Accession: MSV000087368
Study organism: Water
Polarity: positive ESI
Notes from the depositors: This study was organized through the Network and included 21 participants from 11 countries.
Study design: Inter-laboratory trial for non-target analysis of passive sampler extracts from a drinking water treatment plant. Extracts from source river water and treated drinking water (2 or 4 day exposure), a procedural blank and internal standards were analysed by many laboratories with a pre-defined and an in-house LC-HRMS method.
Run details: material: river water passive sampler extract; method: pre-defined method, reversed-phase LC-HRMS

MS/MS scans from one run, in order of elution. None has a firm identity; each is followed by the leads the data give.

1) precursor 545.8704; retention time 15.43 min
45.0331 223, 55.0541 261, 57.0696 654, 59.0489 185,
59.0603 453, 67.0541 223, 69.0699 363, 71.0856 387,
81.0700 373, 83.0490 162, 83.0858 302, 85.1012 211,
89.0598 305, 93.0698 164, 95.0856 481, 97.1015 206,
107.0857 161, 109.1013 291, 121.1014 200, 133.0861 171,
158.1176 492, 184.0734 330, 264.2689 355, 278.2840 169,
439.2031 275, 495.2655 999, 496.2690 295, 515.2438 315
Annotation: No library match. Formula: undetermined. By mass alone: 158.1176 C8H16NO2+, 121.1014 C9H13+, 109.1013 C8H13+, 107.0857 C8H11+, 97.1015 C7H13+, 95.0856 C7H11+, 93.0698 C7H9+, 89.0598 C4H9O2+, 85.1012 C6H13+, 83.0858 C6H11+, 83.0490 C5H7O+, 81.0700 C6H9+, 71.0856 C5H11+, 69.0699 C5H9+, 67.0541 C5H7+, 59.0603 C2H7N2+, 59.0489 C3H7O+, 57.0696 C4H9+, 55.0541 C4H7+, 45.0331 C2H5O+.

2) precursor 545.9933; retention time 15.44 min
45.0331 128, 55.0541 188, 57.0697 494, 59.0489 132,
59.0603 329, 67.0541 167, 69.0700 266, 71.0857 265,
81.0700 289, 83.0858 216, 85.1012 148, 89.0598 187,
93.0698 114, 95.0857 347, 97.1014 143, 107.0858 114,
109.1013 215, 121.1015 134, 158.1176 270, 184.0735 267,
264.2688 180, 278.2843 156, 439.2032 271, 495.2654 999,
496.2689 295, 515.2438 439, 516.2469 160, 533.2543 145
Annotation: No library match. Formula: undetermined. By mass alone: 158.1176 C8H16NO2+, 121.1015 C9H13+, 109.1013 C8H13+, 107.0858 C8H11+, 97.1014 C7H13+, 95.0857 C7H11+, 93.0698 C7H9+, 89.0598 C4H9O2+, 85.1012 C6H13+, 83.0858 C6H11+, 81.0700 C6H9+, 71.0857 C5H11+, 69.0700 C5H9+, 67.0541 C5H7+, 59.0603 C2H7N2+, 59.0489 C3H7O+, 57.0697 C4H9+, 55.0541 C4H7+, 45.0331 C2H5O+.

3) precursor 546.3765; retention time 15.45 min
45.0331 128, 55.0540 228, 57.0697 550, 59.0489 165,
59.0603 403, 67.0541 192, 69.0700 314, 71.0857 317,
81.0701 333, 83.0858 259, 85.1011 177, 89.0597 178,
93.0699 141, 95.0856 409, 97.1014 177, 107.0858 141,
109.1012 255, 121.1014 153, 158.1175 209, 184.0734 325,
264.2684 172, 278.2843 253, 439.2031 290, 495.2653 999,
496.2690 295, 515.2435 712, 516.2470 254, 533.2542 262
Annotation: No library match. Formula: undetermined. By mass alone: 158.1175 C8H16NO2+, 121.1014 C9H13+, 109.1012 C8H13+, 107.0858 C8H11+, 97.1014 C7H13+, 95.0856 C7H11+, 93.0699 C7H9+, 89.0597 C4H9O2+, 85.1011 C6H13+, 83.0858 C6H11+, 81.0701 C6H9+, 71.0857 C5H11+, 69.0700 C5H9+, 67.0541 C5H7+, 59.0603 C2H7N2+, 59.0489 C3H7O+, 57.0697 C4H9+, 55.0540 C4H7+, 45.0331 C2H5O+.

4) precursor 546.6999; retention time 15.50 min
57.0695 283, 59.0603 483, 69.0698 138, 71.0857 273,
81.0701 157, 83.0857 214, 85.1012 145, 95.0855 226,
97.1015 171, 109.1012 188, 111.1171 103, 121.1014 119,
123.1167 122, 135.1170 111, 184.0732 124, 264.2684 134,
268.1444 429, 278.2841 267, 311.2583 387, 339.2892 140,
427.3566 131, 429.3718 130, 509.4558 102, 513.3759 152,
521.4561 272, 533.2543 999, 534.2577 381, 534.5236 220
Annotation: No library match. Formula: undetermined. By mass alone: 135.1170 C10H15+, 123.1167 C9H15+, 121.1014 C9H13+, 111.1171 C8H15+, 109.1012 C8H13+, 97.1015 C7H13+, 95.0855 C7H11+, 85.1012 C6H13+, 83.0857 C6H11+, 81.0701 C6H9+, 71.0857 C5H11+, 69.0698 C5H9+, 59.0603 C2H7N2+, 57.0695 C4H9+.

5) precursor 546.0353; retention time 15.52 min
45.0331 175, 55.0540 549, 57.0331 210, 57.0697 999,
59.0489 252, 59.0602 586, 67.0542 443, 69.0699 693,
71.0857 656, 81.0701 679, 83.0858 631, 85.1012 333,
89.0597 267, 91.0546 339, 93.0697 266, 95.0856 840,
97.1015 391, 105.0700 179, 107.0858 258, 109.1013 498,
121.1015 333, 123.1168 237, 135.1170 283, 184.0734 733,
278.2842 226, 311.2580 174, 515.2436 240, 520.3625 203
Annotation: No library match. Ranked ion formulas (unconfirmed): C19H16NO18+ 0.83. If C19H16NO18+: fragments: 105.0700 C8H9+, 93.0697 C7H9+, 91.0546 C7H7+, 81.0701 C6H9+, 69.0699 C5H9+, 67.0542 C5H7+, 59.0489 C3H7O+, 57.0331 C3H5O+, 55.0540 C4H7+, 45.0331 C2H5O+.

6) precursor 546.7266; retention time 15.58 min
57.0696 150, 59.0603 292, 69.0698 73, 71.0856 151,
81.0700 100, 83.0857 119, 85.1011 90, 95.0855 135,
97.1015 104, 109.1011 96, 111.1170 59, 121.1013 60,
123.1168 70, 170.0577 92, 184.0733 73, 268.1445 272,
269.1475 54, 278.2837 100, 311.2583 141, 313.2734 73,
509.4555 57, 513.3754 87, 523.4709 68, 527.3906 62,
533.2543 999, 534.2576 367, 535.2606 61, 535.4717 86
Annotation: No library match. Formula: undetermined. By mass alone: 123.1168 C9H15+, 121.1013 C9H13+, 111.1170 C8H15+, 109.1011 C8H13+, 97.1015 C7H13+, 95.0855 C7H11+, 85.1011 C6H13+, 83.0857 C6H11+, 81.0700 C6H9+, 71.0856 C5H11+, 69.0698 C5H9+, 59.0603 C2H7N2+, 57.0696 C4H9+.

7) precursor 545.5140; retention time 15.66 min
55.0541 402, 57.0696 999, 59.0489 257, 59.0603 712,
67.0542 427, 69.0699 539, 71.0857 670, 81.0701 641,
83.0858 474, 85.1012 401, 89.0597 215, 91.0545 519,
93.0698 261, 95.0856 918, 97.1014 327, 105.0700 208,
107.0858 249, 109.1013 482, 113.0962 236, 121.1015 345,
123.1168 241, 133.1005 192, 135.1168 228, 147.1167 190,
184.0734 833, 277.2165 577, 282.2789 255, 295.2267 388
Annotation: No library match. Formula: undetermined. By mass alone: 147.1167 C11H15+, 135.1168 C10H15+, 123.1168 C9H15+, 121.1015 C9H13+, 113.0962 C7H13O+, 109.1013 C8H13+, 107.0858 C8H11+, 105.0700 C8H9+, 97.1014 C7H13+, 95.0856 C7H11+, 93.0698 C7H9+, 91.0545 C7H7+, 89.0597 C4H9O2+, 85.1012 C6H13+, 83.0858 C6H11+, 81.0701 C6H9+, 71.0857 C5H11+, 69.0699 C5H9+, 67.0542 C5H7+, 59.0603 C2H7N2+, 59.0489 C3H7O+, 57.0696 C4H9+, 55.0541 C4H7+.

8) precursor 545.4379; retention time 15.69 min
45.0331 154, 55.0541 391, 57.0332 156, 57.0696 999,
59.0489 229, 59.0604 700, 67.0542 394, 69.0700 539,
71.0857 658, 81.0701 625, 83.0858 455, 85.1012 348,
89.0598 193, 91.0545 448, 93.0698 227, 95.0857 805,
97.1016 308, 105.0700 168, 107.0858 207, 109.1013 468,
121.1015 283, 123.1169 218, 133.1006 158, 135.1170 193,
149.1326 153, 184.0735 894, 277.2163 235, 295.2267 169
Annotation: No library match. Formula: undetermined. By mass alone: 149.1326 C11H17+, 135.1170 C10H15+, 123.1169 C9H15+, 121.1015 C9H13+, 109.1013 C8H13+, 107.0858 C8H11+, 105.0700 C8H9+, 97.1016 C7H13+, 95.0857 C7H11+, 93.0698 C7H9+, 91.0545 C7H7+, 89.0598 C4H9O2+, 85.1012 C6H13+, 83.0858 C6H11+, 81.0701 C6H9+, 71.0857 C5H11+, 69.0700 C5H9+, 67.0542 C5H7+, 59.0604 C2H7N2+, 59.0489 C3H7O+, 57.0696 C4H9+, 57.0332 C3H5O+, 55.0541 C4H7+, 45.0331 C2H5O+.

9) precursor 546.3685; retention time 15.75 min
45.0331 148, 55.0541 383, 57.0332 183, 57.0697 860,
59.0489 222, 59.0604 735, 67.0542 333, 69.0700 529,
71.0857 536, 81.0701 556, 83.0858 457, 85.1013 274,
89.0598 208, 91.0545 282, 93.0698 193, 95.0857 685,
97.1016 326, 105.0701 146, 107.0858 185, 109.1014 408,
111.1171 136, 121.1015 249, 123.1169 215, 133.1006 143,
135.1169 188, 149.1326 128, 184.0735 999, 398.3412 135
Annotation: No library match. Formula: undetermined. By mass alone: 149.1326 C11H17+, 135.1169 C10H15+, 123.1169 C9H15+, 121.1015 C9H13+, 111.1171 C8H15+, 109.1014 C8H13+, 107.0858 C8H11+, 105.0701 C8H9+, 97.1016 C7H13+, 95.0857 C7H11+, 93.0698 C7H9+, 91.0545 C7H7+, 89.0598 C4H9O2+, 85.1013 C6H13+, 83.0858 C6H11+, 81.0701 C6H9+, 71.0857 C5H11+, 69.0700 C5H9+, 67.0542 C5H7+, 59.0604 C2H7N2+, 59.0489 C3H7O+, 57.0697 C4H9+, 57.0332 C3H5O+, 55.0541 C4H7+, 45.0331 C2H5O+.

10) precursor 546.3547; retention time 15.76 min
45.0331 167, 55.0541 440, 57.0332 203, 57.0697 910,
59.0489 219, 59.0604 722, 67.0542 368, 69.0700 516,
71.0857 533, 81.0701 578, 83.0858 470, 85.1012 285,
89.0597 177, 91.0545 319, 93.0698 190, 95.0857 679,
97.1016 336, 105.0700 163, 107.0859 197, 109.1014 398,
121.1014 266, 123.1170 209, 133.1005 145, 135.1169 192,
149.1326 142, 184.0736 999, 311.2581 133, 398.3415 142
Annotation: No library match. Formula: undetermined. By mass alone: 149.1326 C11H17+, 135.1169 C10H15+, 123.1170 C9H15+, 121.1014 C9H13+, 109.1014 C8H13+, 107.0859 C8H11+, 105.0700 C8H9+, 97.1016 C7H13+, 95.0857 C7H11+, 93.0698 C7H9+, 91.0545 C7H7+, 89.0597 C4H9O2+, 85.1012 C6H13+, 83.0858 C6H11+, 81.0701 C6H9+, 71.0857 C5H11+, 69.0700 C5H9+, 67.0542 C5H7+, 59.0604 C2H7N2+, 59.0489 C3H7O+, 57.0697 C4H9+, 57.0332 C3H5O+, 55.0541 C4H7+, 45.0331 C2H5O+.

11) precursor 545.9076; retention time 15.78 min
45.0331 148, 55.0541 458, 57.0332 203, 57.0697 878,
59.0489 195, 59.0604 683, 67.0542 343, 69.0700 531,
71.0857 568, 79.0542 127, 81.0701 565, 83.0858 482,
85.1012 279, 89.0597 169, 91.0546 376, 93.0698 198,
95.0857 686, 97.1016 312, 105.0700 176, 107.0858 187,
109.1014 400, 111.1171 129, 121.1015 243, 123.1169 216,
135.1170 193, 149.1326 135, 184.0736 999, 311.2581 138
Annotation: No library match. Formula: undetermined. By mass alone: 149.1326 C11H17+, 135.1170 C10H15+, 123.1169 C9H15+, 121.1015 C9H13+, 111.1171 C8H15+, 109.1014 C8H13+, 107.0858 C8H11+, 105.0700 C8H9+, 97.1016 C7H13+, 95.0857 C7H11+, 93.0698 C7H9+, 91.0546 C7H7+, 89.0597 C4H9O2+, 85.1012 C6H13+, 83.0858 C6H11+, 81.0701 C6H9+, 79.0542 C6H7+, 71.0857 C5H11+, 69.0700 C5H9+, 67.0542 C5H7+, 59.0604 C2H7N2+, 59.0489 C3H7O+, 57.0697 C4H9+, 57.0332 C3H5O+, 55.0541 C4H7+, 45.0331 C2H5O+.

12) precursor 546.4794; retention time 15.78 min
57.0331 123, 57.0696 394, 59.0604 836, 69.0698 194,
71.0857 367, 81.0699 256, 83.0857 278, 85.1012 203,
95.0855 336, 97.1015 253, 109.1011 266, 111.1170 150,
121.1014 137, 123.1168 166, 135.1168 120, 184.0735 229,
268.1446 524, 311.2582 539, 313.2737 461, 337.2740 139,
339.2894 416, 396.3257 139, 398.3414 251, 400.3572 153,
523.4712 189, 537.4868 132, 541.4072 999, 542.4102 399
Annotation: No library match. Formula: undetermined. By mass alone: 135.1168 C10H15+, 123.1168 C9H15+, 121.1014 C9H13+, 111.1170 C8H15+, 109.1011 C8H13+, 97.1015 C7H13+, 95.0855 C7H11+, 85.1012 C6H13+, 83.0857 C6H11+, 81.0699 C6H9+, 71.0857 C5H11+, 69.0698 C5H9+, 59.0604 C2H7N2+, 57.0696 C4H9+, 57.0331 C3H5O+.

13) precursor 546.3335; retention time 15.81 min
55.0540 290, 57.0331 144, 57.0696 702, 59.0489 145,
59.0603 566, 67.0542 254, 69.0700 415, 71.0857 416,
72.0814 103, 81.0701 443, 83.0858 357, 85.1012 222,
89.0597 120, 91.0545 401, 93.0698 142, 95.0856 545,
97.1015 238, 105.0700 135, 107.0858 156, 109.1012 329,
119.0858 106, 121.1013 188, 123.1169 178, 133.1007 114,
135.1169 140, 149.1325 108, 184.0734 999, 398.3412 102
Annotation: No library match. Formula: undetermined. By mass alone: 149.1325 C11H17+, 135.1169 C10H15+, 123.1169 C9H15+, 121.1013 C9H13+, 119.0858 C9H11+, 109.1012 C8H13+, 107.0858 C8H11+, 105.0700 C8H9+, 97.1015 C7H13+, 95.0856 C7H11+, 93.0698 C7H9+, 91.0545 C7H7+, 89.0597 C4H9O2+, 85.1012 C6H13+, 83.0858 C6H11+, 81.0701 C6H9+, 71.0857 C5H11+, 69.0700 C5H9+, 67.0542 C5H7+, 59.0603 C2H7N2+, 59.0489 C3H7O+, 57.0696 C4H9+, 57.0331 C3H5O+, 55.0540 C4H7+.

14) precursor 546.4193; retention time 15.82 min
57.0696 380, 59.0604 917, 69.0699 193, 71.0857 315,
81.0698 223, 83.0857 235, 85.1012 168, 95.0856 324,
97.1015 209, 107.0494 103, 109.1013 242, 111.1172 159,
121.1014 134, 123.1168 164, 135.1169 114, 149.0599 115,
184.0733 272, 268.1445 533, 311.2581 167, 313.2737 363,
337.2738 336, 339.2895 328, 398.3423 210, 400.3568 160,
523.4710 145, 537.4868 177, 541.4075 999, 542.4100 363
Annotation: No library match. Formula: undetermined. By mass alone: 135.1169 C10H15+, 123.1168 C9H15+, 121.1014 C9H13+, 111.1172 C8H15+, 109.1013 C8H13+, 107.0494 C7H7O+, 97.1015 C7H13+, 95.0856 C7H11+, 85.1012 C6H13+, 83.0857 C6H11+, 81.0698 C6H9+, 71.0857 C5H11+, 69.0699 C5H9+, 59.0604 C2H7N2+, 57.0696 C4H9+.

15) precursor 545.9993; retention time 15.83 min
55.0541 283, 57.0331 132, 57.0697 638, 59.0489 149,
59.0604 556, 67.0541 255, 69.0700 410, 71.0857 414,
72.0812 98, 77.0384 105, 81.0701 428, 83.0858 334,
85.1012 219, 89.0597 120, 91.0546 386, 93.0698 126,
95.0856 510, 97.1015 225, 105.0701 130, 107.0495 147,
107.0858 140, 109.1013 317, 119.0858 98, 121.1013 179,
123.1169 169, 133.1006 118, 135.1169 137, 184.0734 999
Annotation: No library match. Formula: undetermined. By mass alone: 135.1169 C10H15+, 123.1169 C9H15+, 121.1013 C9H13+, 119.0858 C9H11+, 109.1013 C8H13+, 107.0858 C8H11+, 107.0495 C7H7O+, 105.0701 C8H9+, 97.1015 C7H13+, 95.0856 C7H11+, 93.0698 C7H9+, 91.0546 C7H7+, 89.0597 C4H9O2+, 85.1012 C6H13+, 83.0858 C6H11+, 81.0701 C6H9+, 77.0384 C6H5+, 72.0812 C4H10N+, 71.0857 C5H11+, 69.0700 C5H9+, 67.0541 C5H7+, 59.0604 C2H7N2+, 59.0489 C3H7O+, 57.0697 C4H9+, 57.0331 C3H5O+, 55.0541 C4H7+.

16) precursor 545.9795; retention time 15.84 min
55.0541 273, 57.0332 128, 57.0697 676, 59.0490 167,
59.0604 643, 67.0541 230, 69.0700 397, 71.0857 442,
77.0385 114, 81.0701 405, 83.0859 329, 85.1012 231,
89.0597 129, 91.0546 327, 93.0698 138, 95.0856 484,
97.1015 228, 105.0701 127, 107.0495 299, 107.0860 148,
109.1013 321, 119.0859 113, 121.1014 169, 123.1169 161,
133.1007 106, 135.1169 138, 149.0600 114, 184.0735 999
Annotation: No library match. Formula: undetermined. By mass alone: 135.1169 C10H15+, 123.1169 C9H15+, 121.1014 C9H13+, 119.0859 C9H11+, 109.1013 C8H13+, 107.0860 C8H11+, 107.0495 C7H7O+, 105.0701 C8H9+, 97.1015 C7H13+, 95.0856 C7H11+, 93.0698 C7H9+, 91.0546 C7H7+, 89.0597 C4H9O2+, 85.1012 C6H13+, 83.0859 C6H11+, 81.0701 C6H9+, 77.0385 C6H5+, 71.0857 C5H11+, 69.0700 C5H9+, 67.0541 C5H7+, 59.0604 C2H7N2+, 59.0490 C3H7O+, 57.0697 C4H9+, 57.0332 C3H5O+, 55.0541 C4H7+.

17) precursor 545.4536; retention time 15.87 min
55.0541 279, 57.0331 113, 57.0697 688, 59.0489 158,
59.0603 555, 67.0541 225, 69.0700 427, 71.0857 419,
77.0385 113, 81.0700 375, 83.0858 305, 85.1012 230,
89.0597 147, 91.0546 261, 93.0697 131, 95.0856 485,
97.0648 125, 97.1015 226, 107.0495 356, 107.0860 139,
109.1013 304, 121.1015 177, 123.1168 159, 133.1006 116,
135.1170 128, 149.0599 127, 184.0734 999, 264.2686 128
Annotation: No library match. Formula: undetermined. By mass alone: 135.1170 C10H15+, 123.1168 C9H15+, 121.1015 C9H13+, 109.1013 C8H13+, 107.0860 C8H11+, 107.0495 C7H7O+, 97.1015 C7H13+, 97.0648 C6H9O+, 95.0856 C7H11+, 93.0697 C7H9+, 91.0546 C7H7+, 89.0597 C4H9O2+, 85.1012 C6H13+, 83.0858 C6H11+, 81.0700 C6H9+, 77.0385 C6H5+, 71.0857 C5H11+, 69.0700 C5H9+, 67.0541 C5H7+, 59.0603 C2H7N2+, 59.0489 C3H7O+, 57.0697 C4H9+, 57.0331 C3H5O+, 55.0541 C4H7+.

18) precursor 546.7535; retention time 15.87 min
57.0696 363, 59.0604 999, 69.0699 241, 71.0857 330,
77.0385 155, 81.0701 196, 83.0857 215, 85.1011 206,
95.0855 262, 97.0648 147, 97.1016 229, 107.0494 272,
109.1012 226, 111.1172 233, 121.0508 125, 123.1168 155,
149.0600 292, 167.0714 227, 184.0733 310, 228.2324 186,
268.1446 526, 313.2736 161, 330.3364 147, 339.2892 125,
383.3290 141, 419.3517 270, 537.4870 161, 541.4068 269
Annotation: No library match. Formula: undetermined. By mass alone: 123.1168 C9H15+, 111.1172 C8H15+, 109.1012 C8H13+, 107.0494 C7H7O+, 97.1016 C7H13+, 97.0648 C6H9O+, 95.0855 C7H11+, 85.1011 C6H13+, 83.0857 C6H11+, 81.0701 C6H9+, 77.0385 C6H5+, 71.0857 C5H11+, 69.0699 C5H9+, 59.0604 C2H7N2+, 57.0696 C4H9+.

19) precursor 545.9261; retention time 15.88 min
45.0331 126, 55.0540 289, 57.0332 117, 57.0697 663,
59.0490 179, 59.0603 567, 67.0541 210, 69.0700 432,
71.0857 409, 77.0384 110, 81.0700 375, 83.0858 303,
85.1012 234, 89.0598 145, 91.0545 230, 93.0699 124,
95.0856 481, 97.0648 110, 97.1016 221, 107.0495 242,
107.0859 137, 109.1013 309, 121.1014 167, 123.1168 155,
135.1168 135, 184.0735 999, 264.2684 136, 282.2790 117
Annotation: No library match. Formula: undetermined. By mass alone: 135.1168 C10H15+, 123.1168 C9H15+, 121.1014 C9H13+, 109.1013 C8H13+, 107.0859 C8H11+, 107.0495 C7H7O+, 97.1016 C7H13+, 97.0648 C6H9O+, 95.0856 C7H11+, 93.0699 C7H9+, 91.0545 C7H7+, 89.0598 C4H9O2+, 85.1012 C6H13+, 83.0858 C6H11+, 81.0700 C6H9+, 77.0384 C6H5+, 71.0857 C5H11+, 69.0700 C5H9+, 67.0541 C5H7+, 59.0603 C2H7N2+, 59.0490 C3H7O+, 57.0697 C4H9+, 57.0332 C3H5O+, 55.0540 C4H7+, 45.0331 C2H5O+.
